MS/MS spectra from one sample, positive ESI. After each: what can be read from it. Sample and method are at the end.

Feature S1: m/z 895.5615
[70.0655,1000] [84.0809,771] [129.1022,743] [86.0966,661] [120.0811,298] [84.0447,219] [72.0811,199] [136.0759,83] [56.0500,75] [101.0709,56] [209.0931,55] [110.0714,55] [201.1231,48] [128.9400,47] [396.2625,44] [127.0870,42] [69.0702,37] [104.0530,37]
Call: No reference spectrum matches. Formula: undetermined. Low-mass fragments fit 136.0759 C8H10NO+, 129.1022 C6H13N2O+, 120.0811 C8H10N+, 110.0714 C5H8N3+, 101.0709 C4H9N2O+, 86.0966 C5H12N+, 84.0809 C5H10N+, 84.0447 C4H6NO+, 72.0811 C4H10N+, 70.0655 C4H8N+, 56.0500 C3H6N+. Retention 3.9 min.

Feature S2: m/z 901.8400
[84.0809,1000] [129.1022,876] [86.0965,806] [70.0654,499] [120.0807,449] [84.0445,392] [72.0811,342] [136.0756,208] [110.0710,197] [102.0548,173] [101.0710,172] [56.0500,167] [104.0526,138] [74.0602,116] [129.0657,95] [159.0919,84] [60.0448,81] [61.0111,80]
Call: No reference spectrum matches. Formula: undetermined. Low-mass fragments fit 159.0919 C10H11N2+, 136.0756 C8H10NO+, 129.1022 C6H13N2O+, 129.0657 C5H9N2O2+, 120.0807 C8H10N+, 110.0710 C5H8N3+, 102.0548 C4H8NO2+, 101.0710 C4H9N2O+, 86.0965 C5H12N+, 84.0809 C5H10N+, 84.0445 C4H6NO+, 74.0602 C3H8NO+, 72.0811 C4H10N+, 70.0654 C4H8N+, 60.0448 C2H6NO+, 56.0500 C3H6N+. Retention 4.3 min.

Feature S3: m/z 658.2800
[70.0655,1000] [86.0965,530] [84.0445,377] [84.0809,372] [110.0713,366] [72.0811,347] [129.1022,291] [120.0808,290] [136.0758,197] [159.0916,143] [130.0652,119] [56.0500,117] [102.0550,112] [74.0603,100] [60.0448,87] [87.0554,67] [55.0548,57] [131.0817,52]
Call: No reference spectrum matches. Formula: undetermined. Low-mass fragments fit 159.0916 C10H11N2+, 136.0758 C8H10NO+, 131.0817 C5H11N2O2+, 130.0652 C9H8N+, 129.1022 C6H13N2O+, 120.0808 C8H10N+, 110.0713 C5H8N3+, 102.0550 C4H8NO2+, 87.0554 C3H7N2O+, 86.0965 C5H12N+, 84.0809 C5H10N+, 84.0445 C4H6NO+, 74.0603 C3H8NO+, 72.0811 C4H10N+, 70.0655 C4H8N+, 60.0448 C2H6NO+, 56.0500 C3H6N+, 55.0548 C4H7+. Retention 4.5 min.

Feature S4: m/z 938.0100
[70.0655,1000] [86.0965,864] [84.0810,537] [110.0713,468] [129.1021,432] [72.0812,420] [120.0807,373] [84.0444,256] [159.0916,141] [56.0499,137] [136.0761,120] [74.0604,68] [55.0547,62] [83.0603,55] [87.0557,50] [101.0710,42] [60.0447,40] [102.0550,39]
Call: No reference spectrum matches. Formula: undetermined. Low-mass fragments fit 159.0916 C10H11N2+, 136.0761 C8H10NO+, 129.1021 C6H13N2O+, 120.0807 C8H10N+, 110.0713 C5H8N3+, 86.0965 C5H12N+, 84.0810 C5H10N+, 84.0444 C4H6NO+, 83.0603 C4H7N2+, 74.0604 C3H8NO+, 72.0812 C4H10N+, 70.0655 C4H8N+, 56.0499 C3H6N+, 55.0547 C4H7+. Retention 4.6 min.

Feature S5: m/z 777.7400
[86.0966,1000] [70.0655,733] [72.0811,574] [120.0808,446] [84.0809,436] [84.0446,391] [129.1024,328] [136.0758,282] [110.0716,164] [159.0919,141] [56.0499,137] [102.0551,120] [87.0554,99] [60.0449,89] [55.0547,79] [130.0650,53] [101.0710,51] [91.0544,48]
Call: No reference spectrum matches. Formula: undetermined. Low-mass fragments fit 159.0919 C10H11N2+, 136.0758 C8H10NO+, 130.0650 C9H8N+, 129.1024 C6H13N2O+, 120.0808 C8H10N+, 110.0716 C5H8N3+, 102.0551 C4H8NO2+, 101.0710 C4H9N2O+, 87.0554 C3H7N2O+, 86.0966 C5H12N+, 84.0809 C5H10N+, 84.0446 C4H6NO+, 72.0811 C4H10N+, 70.0655 C4H8N+, 60.0449 C2H6NO+, 56.0499 C3H6N+, 55.0547 C4H7+. Retention 4.7 min.

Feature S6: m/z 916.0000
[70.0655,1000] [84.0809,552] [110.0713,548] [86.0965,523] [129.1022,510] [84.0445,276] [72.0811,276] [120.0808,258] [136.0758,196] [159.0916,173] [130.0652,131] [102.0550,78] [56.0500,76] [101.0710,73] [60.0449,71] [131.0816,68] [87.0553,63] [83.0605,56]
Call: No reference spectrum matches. Formula: undetermined. Low-mass fragments fit 159.0916 C10H11N2+, 136.0758 C8H10NO+, 131.0816 C5H11N2O2+, 130.0652 C9H8N+, 129.1022 C6H13N2O+, 120.0808 C8H10N+, 110.0713 C5H8N3+, 102.0550 C4H8NO2+, 101.0710 C4H9N2O+, 87.0553 C3H7N2O+, 86.0965 C5H12N+, 84.0809 C5H10N+, 84.0445 C4H6NO+, 83.0605 C4H7N2+, 72.0811 C4H10N+, 70.0655 C4H8N+, 60.0449 C2H6NO+, 56.0500 C3H6N+. Retention 4.5 min.

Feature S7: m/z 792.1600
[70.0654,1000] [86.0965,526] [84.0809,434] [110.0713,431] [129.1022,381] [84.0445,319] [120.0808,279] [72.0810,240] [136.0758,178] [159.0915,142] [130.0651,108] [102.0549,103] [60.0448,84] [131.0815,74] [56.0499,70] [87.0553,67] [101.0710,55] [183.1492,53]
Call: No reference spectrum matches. Formula: undetermined. Low-mass fragments fit 159.0915 C10H11N2+, 136.0758 C8H10NO+, 131.0815 C5H11N2O2+, 130.0651 C9H8N+, 129.1022 C6H13N2O+, 120.0808 C8H10N+, 110.0713 C5H8N3+, 102.0549 C4H8NO2+, 101.0710 C4H9N2O+, 87.0553 C3H7N2O+, 86.0965 C5H12N+, 84.0809 C5H10N+, 84.0445 C4H6NO+, 72.0810 C4H10N+, 70.0654 C4H8N+, 60.0448 C2H6NO+, 56.0499 C3H6N+. Retention 4.5 min.

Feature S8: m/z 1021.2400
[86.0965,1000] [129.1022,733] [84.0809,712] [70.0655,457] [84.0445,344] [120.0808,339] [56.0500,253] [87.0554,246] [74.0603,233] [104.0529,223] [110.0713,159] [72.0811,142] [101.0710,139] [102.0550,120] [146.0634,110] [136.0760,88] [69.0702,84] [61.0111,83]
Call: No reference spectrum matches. Formula: undetermined. Low-mass fragments fit 136.0760 C8H10NO+, 129.1022 C6H13N2O+, 120.0808 C8H10N+, 110.0713 C5H8N3+, 102.0550 C4H8NO2+, 101.0710 C4H9N2O+, 87.0554 C3H7N2O+, 86.0965 C5H12N+, 84.0809 C5H10N+, 84.0445 C4H6NO+, 74.0603 C3H8NO+, 72.0811 C4H10N+, 70.0655 C4H8N+, 69.0702 C5H9+, 56.0500 C3H6N+. Retention 4.4 min.

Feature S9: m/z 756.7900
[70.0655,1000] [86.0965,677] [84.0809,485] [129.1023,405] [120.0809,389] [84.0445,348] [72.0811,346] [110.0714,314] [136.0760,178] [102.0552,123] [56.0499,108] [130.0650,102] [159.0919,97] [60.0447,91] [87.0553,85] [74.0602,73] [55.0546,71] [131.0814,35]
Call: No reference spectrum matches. Formula: undetermined. Low-mass fragments fit 159.0919 C10H11N2+, 136.0760 C8H10NO+, 130.0650 C9H8N+, 129.1023 C6H13N2O+, 120.0809 C8H10N+, 110.0714 C5H8N3+, 102.0552 C4H8NO2+, 87.0553 C3H7N2O+, 86.0965 C5H12N+, 84.0809 C5H10N+, 84.0445 C4H6NO+, 74.0602 C3H8NO+, 72.0811 C4H10N+, 70.0655 C4H8N+, 60.0447 C2H6NO+, 56.0499 C3H6N+, 55.0546 C4H7+. Retention 4.6 min.

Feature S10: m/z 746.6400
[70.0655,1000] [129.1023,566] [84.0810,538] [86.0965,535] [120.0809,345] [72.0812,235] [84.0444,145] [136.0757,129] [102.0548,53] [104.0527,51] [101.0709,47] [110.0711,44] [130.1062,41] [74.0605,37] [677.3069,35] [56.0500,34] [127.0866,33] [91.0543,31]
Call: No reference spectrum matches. Formula candidates: C45H84N3O5+ (score 0.15, explains 87%). Low-mass fragments fit 136.0757 C8H10NO+, 129.1023 C6H13N2O+, 120.0809 C8H10N+, 102.0548 C4H8NO2+, 86.0965 C5H12N+, 84.0810 C5H10N+, 84.0444 C4H6NO+, 72.0812 C4H10N+, 70.0655 C4H8N+. Retention 4.0 min.

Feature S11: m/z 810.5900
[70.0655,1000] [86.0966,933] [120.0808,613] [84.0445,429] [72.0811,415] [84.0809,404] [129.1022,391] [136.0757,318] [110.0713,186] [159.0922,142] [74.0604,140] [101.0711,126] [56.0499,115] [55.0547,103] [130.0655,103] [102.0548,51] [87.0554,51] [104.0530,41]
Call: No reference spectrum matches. Formula: undetermined. Low-mass fragments fit 159.0922 C10H11N2+, 136.0757 C8H10NO+, 130.0655 C9H8N+, 129.1022 C6H13N2O+, 120.0808 C8H10N+, 110.0713 C5H8N3+, 102.0548 C4H8NO2+, 101.0711 C4H9N2O+, 87.0554 C3H7N2O+, 86.0966 C5H12N+, 84.0809 C5H10N+, 84.0445 C4H6NO+, 74.0604 C3H8NO+, 72.0811 C4H10N+, 70.0655 C4H8N+, 56.0499 C3H6N+, 55.0547 C4H7+. Retention 5.3 min.

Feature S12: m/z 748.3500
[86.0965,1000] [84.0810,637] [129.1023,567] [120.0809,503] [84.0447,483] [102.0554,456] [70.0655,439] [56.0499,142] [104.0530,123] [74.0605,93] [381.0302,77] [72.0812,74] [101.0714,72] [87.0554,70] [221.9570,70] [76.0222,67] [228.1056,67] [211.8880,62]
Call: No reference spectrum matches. Formula: undetermined. Low-mass fragments fit 129.1023 C6H13N2O+, 120.0809 C8H10N+, 102.0554 C4H8NO2+, 101.0714 C4H9N2O+, 87.0554 C3H7N2O+, 86.0965 C5H12N+, 84.0810 C5H10N+, 84.0447 C4H6NO+, 74.0605 C3H8NO+, 72.0812 C4H10N+, 70.0655 C4H8N+, 56.0499 C3H6N+. Retention 4.1 min.

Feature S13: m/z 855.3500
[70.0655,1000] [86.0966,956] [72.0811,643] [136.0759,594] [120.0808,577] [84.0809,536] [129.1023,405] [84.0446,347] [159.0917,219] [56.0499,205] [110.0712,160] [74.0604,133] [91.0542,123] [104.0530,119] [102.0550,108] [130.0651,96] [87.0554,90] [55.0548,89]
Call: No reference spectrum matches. Formula: undetermined. Low-mass fragments fit 159.0917 C10H11N2+, 136.0759 C8H10NO+, 130.0651 C9H8N+, 129.1023 C6H13N2O+, 120.0808 C8H10N+, 110.0712 C5H8N3+, 102.0550 C4H8NO2+, 91.0542 C7H7+, 87.0554 C3H7N2O+, 86.0966 C5H12N+, 84.0809 C5H10N+, 84.0446 C4H6NO+, 74.0604 C3H8NO+, 72.0811 C4H10N+, 70.0655 C4H8N+, 56.0499 C3H6N+, 55.0548 C4H7+. Retention 4.9 min.

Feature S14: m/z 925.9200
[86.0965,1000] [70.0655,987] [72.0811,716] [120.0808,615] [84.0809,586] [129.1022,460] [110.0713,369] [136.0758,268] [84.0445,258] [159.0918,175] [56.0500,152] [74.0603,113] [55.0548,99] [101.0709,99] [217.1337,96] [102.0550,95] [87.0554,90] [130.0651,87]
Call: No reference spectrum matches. Formula: undetermined. Low-mass fragments fit 159.0918 C10H11N2+, 136.0758 C8H10NO+, 130.0651 C9H8N+, 129.1022 C6H13N2O+, 120.0808 C8H10N+, 110.0713 C5H8N3+, 102.0550 C4H8NO2+, 101.0709 C4H9N2O+, 87.0554 C3H7N2O+, 86.0965 C5H12N+, 84.0809 C5H10N+, 84.0445 C4H6NO+, 74.0603 C3H8NO+, 72.0811 C4H10N+, 70.0655 C4H8N+, 56.0500 C3H6N+, 55.0548 C4H7+. Retention 4.6 min.

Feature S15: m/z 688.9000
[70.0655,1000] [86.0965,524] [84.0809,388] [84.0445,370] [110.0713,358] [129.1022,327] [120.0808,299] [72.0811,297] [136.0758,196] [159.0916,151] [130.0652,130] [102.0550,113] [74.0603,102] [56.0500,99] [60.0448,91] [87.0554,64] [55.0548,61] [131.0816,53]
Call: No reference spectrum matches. Formula: undetermined. Low-mass fragments fit 159.0916 C10H11N2+, 136.0758 C8H10NO+, 131.0816 C5H11N2O2+, 130.0652 C9H8N+, 129.1022 C6H13N2O+, 120.0808 C8H10N+, 110.0713 C5H8N3+, 102.0550 C4H8NO2+, 87.0554 C3H7N2O+, 86.0965 C5H12N+, 84.0809 C5H10N+, 84.0445 C4H6NO+, 74.0603 C3H8NO+, 72.0811 C4H10N+, 70.0655 C4H8N+, 60.0448 C2H6NO+, 56.0500 C3H6N+, 55.0548 C4H7+. Retention 4.4 min.

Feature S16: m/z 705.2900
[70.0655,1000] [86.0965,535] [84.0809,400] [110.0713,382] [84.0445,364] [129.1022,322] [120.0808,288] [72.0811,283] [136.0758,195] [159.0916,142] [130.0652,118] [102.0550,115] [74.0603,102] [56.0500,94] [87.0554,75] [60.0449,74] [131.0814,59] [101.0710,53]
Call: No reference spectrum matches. Formula: undetermined. Low-mass fragments fit 159.0916 C10H11N2+, 136.0758 C8H10NO+, 131.0814 C5H11N2O2+, 130.0652 C9H8N+, 129.1022 C6H13N2O+, 120.0808 C8H10N+, 110.0713 C5H8N3+, 102.0550 C4H8NO2+, 101.0710 C4H9N2O+, 87.0554 C3H7N2O+, 86.0965 C5H12N+, 84.0809 C5H10N+, 84.0445 C4H6NO+, 74.0603 C3H8NO+, 72.0811 C4H10N+, 70.0655 C4H8N+, 60.0449 C2H6NO+, 56.0500 C3H6N+. Retention 4.5 min.

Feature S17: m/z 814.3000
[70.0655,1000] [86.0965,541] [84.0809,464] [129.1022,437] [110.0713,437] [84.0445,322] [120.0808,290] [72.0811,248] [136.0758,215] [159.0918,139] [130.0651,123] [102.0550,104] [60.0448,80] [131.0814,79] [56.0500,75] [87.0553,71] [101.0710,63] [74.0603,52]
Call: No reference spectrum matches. Formula: undetermined. Low-mass fragments fit 159.0918 C10H11N2+, 136.0758 C8H10NO+, 131.0814 C5H11N2O2+, 130.0651 C9H8N+, 129.1022 C6H13N2O+, 120.0808 C8H10N+, 110.0713 C5H8N3+, 102.0550 C4H8NO2+, 101.0710 C4H9N2O+, 87.0553 C3H7N2O+, 86.0965 C5H12N+, 84.0809 C5H10N+, 84.0445 C4H6NO+, 74.0603 C3H8NO+, 72.0811 C4H10N+, 70.0655 C4H8N+, 60.0448 C2H6NO+, 56.0500 C3H6N+. Retention 4.6 min.

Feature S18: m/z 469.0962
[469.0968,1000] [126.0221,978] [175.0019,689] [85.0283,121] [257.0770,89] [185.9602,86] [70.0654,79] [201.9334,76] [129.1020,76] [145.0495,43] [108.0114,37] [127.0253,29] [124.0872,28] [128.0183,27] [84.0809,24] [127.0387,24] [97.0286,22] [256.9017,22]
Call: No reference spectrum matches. Formula candidates: C17H21N6O6S2+ (score 0.10, explains 84%). Low-mass fragments fit 129.1020 C6H13N2O+, 85.0283 C4H5O2+, 70.0654 C4H8N+. Retention 0.3 min.

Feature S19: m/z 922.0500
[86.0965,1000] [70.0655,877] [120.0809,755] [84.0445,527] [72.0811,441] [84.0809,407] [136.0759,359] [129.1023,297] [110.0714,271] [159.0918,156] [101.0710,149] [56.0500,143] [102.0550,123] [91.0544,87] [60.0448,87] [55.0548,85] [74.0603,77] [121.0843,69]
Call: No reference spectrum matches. Formula: undetermined. Low-mass fragments fit 159.0918 C10H11N2+, 136.0759 C8H10NO+, 129.1023 C6H13N2O+, 120.0809 C8H10N+, 110.0714 C5H8N3+, 102.0550 C4H8NO2+, 101.0710 C4H9N2O+, 91.0544 C7H7+, 86.0965 C5H12N+, 84.0809 C5H10N+, 84.0445 C4H6NO+, 74.0603 C3H8NO+, 72.0811 C4H10N+, 70.0655 C4H8N+, 60.0448 C2H6NO+, 56.0500 C3H6N+, 55.0548 C4H7+. Retention 4.4 min.

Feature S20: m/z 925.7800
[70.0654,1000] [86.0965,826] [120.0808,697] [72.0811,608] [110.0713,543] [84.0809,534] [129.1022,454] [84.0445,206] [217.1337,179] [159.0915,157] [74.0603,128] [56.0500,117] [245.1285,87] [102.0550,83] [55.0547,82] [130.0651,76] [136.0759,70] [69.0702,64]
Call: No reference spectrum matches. Formula: undetermined. Low-mass fragments fit 159.0915 C10H11N2+, 136.0759 C8H10NO+, 130.0651 C9H8N+, 129.1022 C6H13N2O+, 120.0808 C8H10N+, 110.0713 C5H8N3+, 102.0550 C4H8NO2+, 86.0965 C5H12N+, 84.0809 C5H10N+, 84.0445 C4H6NO+, 74.0603 C3H8NO+, 72.0811 C4H10N+, 70.0654 C4H8N+, 69.0702 C5H9+, 56.0500 C3H6N+, 55.0547 C4H7+. Retention 4.5 min.

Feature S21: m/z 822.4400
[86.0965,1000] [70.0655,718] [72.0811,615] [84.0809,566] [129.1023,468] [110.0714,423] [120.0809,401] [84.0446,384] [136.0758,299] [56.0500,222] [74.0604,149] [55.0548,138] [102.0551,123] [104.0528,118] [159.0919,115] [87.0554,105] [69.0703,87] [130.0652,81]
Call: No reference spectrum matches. Formula: undetermined. Low-mass fragments fit 159.0919 C10H11N2+, 136.0758 C8H10NO+, 130.0652 C9H8N+, 129.1023 C6H13N2O+, 120.0809 C8H10N+, 110.0714 C5H8N3+, 102.0551 C4H8NO2+, 87.0554 C3H7N2O+, 86.0965 C5H12N+, 84.0809 C5H10N+, 84.0446 C4H6NO+, 74.0604 C3H8NO+, 72.0811 C4H10N+, 70.0655 C4H8N+, 69.0703 C5H9+, 56.0500 C3H6N+, 55.0548 C4H7+. Retention 5.1 min.

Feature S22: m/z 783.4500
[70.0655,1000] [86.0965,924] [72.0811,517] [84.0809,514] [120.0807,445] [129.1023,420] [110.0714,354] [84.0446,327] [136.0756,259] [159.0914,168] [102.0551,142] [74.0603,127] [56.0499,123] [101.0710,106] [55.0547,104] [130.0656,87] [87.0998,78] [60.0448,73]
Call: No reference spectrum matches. Formula: undetermined. Low-mass fragments fit 159.0914 C10H11N2+, 136.0756 C8H10NO+, 130.0656 C9H8N+, 129.1023 C6H13N2O+, 120.0807 C8H10N+, 110.0714 C5H8N3+, 102.0551 C4H8NO2+, 101.0710 C4H9N2O+, 86.0965 C5H12N+, 84.0809 C5H10N+, 84.0446 C4H6NO+, 74.0603 C3H8NO+, 72.0811 C4H10N+, 70.0655 C4H8N+, 60.0448 C2H6NO+, 56.0499 C3H6N+, 55.0547 C4H7+. Retention 4.5 min.

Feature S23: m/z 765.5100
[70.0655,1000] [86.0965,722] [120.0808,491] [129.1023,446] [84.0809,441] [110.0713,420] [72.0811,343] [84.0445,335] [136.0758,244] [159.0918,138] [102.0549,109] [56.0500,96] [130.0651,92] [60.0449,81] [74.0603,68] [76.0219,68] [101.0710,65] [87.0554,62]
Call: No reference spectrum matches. Formula: undetermined. Low-mass fragments fit 159.0918 C10H11N2+, 136.0758 C8H10NO+, 130.0651 C9H8N+, 129.1023 C6H13N2O+, 120.0808 C8H10N+, 110.0713 C5H8N3+, 102.0549 C4H8NO2+, 101.0710 C4H9N2O+, 87.0554 C3H7N2O+, 86.0965 C5H12N+, 84.0809 C5H10N+, 84.0445 C4H6NO+, 74.0603 C3H8NO+, 72.0811 C4H10N+, 70.0655 C4H8N+, 60.0449 C2H6NO+, 56.0500 C3H6N+. Retention 4.5 min.

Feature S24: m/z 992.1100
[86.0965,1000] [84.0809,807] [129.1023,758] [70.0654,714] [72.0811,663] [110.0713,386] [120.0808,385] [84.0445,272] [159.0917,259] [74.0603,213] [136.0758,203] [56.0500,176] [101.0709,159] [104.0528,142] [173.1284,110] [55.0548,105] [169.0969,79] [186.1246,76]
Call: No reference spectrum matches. Formula: undetermined. Low-mass fragments fit 173.1284 C8H17N2O2+, 159.0917 C10H11N2+, 136.0758 C8H10NO+, 129.1023 C6H13N2O+, 120.0808 C8H10N+, 110.0713 C5H8N3+, 101.0709 C4H9N2O+, 86.0965 C5H12N+, 84.0809 C5H10N+, 84.0445 C4H6NO+, 74.0603 C3H8NO+, 72.0811 C4H10N+, 70.0654 C4H8N+, 56.0500 C3H6N+, 55.0548 C4H7+. Retention 4.4 min.

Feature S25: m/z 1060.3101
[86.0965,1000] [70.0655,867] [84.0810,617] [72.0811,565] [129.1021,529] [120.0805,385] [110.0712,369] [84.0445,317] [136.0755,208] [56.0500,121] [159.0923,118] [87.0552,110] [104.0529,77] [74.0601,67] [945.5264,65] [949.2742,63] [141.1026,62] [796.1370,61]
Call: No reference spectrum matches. Formula: undetermined. Low-mass fragments fit 159.0923 C10H11N2+, 141.1026 C7H13N2O+, 136.0755 C8H10NO+, 129.1021 C6H13N2O+, 120.0805 C8H10N+, 110.0712 C5H8N3+, 87.0552 C3H7N2O+, 86.0965 C5H12N+, 84.0810 C5H10N+, 84.0445 C4H6NO+, 74.0601 C3H8NO+, 72.0811 C4H10N+, 70.0655 C4H8N+, 56.0500 C3H6N+. Retention 5.2 min.

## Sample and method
Species: Mus musculus
Instrument: Q Exactive
Sample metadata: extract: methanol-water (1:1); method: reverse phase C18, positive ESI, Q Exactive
Title: ABX 3D Mouse Plates 1-16
Accession: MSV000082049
